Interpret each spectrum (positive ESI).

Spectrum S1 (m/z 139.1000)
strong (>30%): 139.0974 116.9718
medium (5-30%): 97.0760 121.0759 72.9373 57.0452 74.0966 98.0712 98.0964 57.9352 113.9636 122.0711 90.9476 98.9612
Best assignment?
C6H11N4+; most likely C6H10N4 as [M+H]+. No structure assigned. Eluted at 352 s.

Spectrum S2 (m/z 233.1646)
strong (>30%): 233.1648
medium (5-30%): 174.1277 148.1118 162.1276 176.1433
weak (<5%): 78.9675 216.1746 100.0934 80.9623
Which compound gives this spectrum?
C14H21N2O+; most likely C14H20N2O as [M+H]+. No structure assigned. Estimated probability 0.78. Eluted at 359 s.
Peaks: 233.1648 C14H21N2O+ (precursor); 176.1433 C12H18N+ (loss of C2H3NO); 174.1277 C12H16N+ (loss of C2H5NO); 162.1276 C11H16N+ (loss of C3H5NO); 148.1118 C10H14N+ (loss of C4H7NO)

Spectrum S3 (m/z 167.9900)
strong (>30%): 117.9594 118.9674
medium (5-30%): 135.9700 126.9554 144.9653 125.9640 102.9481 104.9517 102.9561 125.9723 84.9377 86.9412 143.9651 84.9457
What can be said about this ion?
Likely inorganic or metal-containing ion. Estimated probability 0.80. Eluted at 362 s.

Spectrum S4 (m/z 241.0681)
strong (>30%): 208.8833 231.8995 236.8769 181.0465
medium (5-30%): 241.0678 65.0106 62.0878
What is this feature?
The ion is C9H14NaO6+. Eluted at 367 s.

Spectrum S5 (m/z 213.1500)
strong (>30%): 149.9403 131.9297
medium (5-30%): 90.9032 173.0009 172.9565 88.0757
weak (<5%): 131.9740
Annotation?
Likely inorganic or metal-containing ion. Estimated probability 0.80. Eluted at 615 s.

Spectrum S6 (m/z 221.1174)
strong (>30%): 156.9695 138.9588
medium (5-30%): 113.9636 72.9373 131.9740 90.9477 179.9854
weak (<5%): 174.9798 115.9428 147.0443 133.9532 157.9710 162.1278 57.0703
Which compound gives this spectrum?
C13H17O3+; most likely C13H16O3 as [M+H]+. No structure assigned. Much of the strong signal is not assigned to this ion. Eluted at 629 s.

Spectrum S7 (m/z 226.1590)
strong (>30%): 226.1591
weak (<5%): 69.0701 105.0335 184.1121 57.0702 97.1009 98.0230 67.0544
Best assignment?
Tentative composition C16H20N+. A better scan would help confirm this. Estimated probability 0.87. Eluted at 636 s.
Peaks: 226.1591 C16H20N+ (precursor); 184.1121 C13H14N+ (loss of C3H6); 97.1009 C7H13+; 69.0701 C5H9+; 67.0544 C5H7+; 57.0702 C4H9+

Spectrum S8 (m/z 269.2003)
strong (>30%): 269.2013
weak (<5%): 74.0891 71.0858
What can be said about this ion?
Tentative composition C18H25N2+. A better scan would help confirm this. Eluted at 637 s.

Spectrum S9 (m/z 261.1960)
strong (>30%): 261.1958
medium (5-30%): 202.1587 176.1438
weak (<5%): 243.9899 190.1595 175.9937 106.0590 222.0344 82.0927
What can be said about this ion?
C16H25N2O+; most likely C16H24N2O as [M+H]+. No structure assigned. Estimated probability 0.75. Eluted at 639 s.
Peaks: 261.1958 C16H25N2O+ (precursor); 202.1587 C14H20N+ (loss of C2H5NO); 190.1595 C13H20N+ (loss of C3H5NO); 176.1438 C12H18N+ (loss of C4H7NO)

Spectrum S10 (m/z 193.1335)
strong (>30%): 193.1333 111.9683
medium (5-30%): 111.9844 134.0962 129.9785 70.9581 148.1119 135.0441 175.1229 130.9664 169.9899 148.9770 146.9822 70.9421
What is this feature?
Neutral losses: H2O to 175.1229, CH3NO to 148.1119. Eluted at 640 s.

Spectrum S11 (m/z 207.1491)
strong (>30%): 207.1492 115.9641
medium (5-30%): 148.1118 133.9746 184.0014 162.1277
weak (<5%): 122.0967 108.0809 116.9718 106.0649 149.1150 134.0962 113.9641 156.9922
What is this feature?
Unassigned. Eluted at 641 s.

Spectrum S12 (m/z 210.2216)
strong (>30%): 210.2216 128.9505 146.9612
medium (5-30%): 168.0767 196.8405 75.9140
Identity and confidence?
Tentative composition C14H28N+. Another ion of the same compound would help confirm this. Much of the strong signal is not assigned to this ion. Eluted at 650 s.

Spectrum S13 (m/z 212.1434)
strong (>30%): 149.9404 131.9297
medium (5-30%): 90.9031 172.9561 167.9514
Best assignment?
Likely inorganic or metal-containing ion. Estimated probability 0.80. Eluted at 650 s.

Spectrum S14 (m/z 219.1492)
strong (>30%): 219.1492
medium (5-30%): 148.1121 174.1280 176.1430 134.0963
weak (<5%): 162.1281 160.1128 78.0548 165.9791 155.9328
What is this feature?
C13H19N2O+; most likely C13H18N2O as [M+H]+. No structure assigned. Estimated probability 0.83. Eluted at 656 s.
Peaks: 219.1492 C13H19N2O+ (precursor); 176.1430 C12H18N+ (loss of HNCO); 174.1280 C12H16N+ (loss of CH3NO); 162.1281 C11H16N+ (loss of C2H3NO); 160.1128 C11H14N+ (loss of C2H5NO); 148.1121 C10H14N+ (loss of C3H5NO); 134.0963 C9H12N+ (loss of C4H7NO)

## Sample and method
MS platform: Q Exactive
Method: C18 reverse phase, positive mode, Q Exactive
Run type: blank
Dataset: CMI - SEED - Cecum Metabolomics
